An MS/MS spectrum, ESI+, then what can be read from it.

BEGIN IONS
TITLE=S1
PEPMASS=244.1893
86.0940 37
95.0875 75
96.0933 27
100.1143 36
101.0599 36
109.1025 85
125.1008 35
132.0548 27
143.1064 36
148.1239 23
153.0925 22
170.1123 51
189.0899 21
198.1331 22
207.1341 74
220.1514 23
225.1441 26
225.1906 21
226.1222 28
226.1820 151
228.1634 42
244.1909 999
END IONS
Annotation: Tentative composition C13H26NO3+. Retention time: 2.5 min.

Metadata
Source: Homo sapiens
Acquired on: maXis
Preparation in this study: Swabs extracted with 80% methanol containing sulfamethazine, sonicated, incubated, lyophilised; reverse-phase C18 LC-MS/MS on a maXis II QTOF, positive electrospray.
Sample metadata: material: skin swab; method: reverse phase C18, positive ESI, maXis II; extract: 80% methanol; clinical group: deceased; treatment: decomposition of donor body outdoors
Project: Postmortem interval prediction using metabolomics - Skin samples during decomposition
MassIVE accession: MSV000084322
